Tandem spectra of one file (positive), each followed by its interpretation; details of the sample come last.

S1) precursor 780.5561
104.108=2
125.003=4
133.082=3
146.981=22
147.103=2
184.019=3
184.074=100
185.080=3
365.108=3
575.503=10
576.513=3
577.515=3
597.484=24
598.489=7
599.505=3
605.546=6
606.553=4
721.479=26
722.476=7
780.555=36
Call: Ion formula probably C42H80NNaO8P+. Class: Glycerophospholipids. Confidence 0.62. It comes off at 8.6 min.
Annotated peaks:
- 780.555: C42H80NNaO8P+ (precursor)
- 722.476: C38H70NNaO8P+ (loss of C4H10)
- 721.479: C39H71NaO8P+ (loss of C3H9N)
- 146.981: C2H5NaO4P+

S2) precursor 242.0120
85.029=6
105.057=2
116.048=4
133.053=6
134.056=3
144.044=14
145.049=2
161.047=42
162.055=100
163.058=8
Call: Ion formula probably C9H8NO5S+. The call may need more than this one scan. Confidence 0.73. It comes off at 1.8 min.
Annotated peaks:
- 162.055: C9H8NO2+ (loss of SO3)
- 161.047: C9H7NO2+•
- 144.044: C9H6NO+ (loss of H2O4S)
- 85.029: C4H5O2+

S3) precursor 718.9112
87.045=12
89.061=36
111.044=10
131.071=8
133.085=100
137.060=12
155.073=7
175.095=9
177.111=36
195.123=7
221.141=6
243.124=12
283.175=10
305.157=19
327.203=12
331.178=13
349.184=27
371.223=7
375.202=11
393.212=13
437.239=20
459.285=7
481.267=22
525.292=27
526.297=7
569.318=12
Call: Small ions: 137.060 C8H9O2+, 131.071 C6H11O3+, 111.044 C6H7O2+, 87.045 C4H7O2+. It comes off at 4.5 min.

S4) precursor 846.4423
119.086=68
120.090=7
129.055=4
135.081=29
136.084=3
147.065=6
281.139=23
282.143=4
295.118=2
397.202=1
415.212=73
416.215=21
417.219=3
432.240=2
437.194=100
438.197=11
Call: Small ions: 135.081 C9H11O+, 119.086 C9H11+. It comes off at 6.3 min.

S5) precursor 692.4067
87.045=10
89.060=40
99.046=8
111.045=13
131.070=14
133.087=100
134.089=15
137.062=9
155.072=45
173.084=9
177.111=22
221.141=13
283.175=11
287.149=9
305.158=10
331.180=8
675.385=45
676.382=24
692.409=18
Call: Small ions: 111.045 C6H7O2+, 89.060 C4H9O2+, 87.045 C4H7O2+. It comes off at 3.9 min.

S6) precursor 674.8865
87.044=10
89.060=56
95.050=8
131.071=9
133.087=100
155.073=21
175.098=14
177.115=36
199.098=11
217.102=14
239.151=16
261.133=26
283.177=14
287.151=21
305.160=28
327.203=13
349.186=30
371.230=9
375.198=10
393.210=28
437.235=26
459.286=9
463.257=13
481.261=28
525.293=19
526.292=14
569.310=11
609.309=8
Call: Small ions: 131.071 C6H11O3+, 95.050 C6H7O+, 89.060 C4H9O2+, 87.044 C4H7O2+. It comes off at 4.4 min.

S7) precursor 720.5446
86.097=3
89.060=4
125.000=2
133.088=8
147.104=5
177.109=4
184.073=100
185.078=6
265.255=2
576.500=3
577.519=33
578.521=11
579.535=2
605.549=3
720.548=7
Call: Tentatively the lipid PE 34:1 (C39H76NO8P, [M+H]+). What was isolated is the M+2 isotope of that ion. Confidence 0.54. It comes off at 9.5 min.

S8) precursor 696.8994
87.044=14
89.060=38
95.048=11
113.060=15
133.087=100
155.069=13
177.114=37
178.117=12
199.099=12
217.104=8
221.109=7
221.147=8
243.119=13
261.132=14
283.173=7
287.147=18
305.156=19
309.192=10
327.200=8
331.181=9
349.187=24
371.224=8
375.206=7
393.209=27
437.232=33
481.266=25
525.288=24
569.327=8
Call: Small ions: 113.060 C6H9O2+, 89.060 C4H9O2+, 87.044 C4H7O2+. It comes off at 4.5 min.

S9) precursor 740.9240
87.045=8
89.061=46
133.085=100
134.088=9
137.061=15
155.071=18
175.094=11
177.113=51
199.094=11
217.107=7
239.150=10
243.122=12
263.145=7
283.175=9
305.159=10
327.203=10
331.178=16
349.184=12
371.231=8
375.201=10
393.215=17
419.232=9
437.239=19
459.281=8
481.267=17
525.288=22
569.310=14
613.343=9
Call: Small ions: 155.071 C8H11O3+, 137.061 C8H9O2+, 87.045 C4H7O2+. It comes off at 4.5 min.

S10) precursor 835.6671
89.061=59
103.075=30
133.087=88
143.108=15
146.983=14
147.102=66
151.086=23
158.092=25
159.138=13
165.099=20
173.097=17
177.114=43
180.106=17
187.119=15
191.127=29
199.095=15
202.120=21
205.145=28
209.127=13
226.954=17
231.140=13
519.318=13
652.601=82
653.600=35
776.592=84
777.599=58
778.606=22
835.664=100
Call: Small ions: 158.092 C6H12N3O2+, 147.102 C7H15O3+, 143.108 C8H15O2+, 133.087 C6H13O3+. It comes off at 13.2 min.

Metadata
Source given for the study: food metagenome
Acquired on: maXis
Preparation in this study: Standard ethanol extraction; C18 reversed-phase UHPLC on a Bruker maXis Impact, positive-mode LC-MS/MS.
Extract: ethanol
Material: probios
Method: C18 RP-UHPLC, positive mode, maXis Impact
Study: GFOP - Food - Plate10 complex condiments
Keywords: Global FoodOmics, GFOP, food, complex, condiment, metabolome
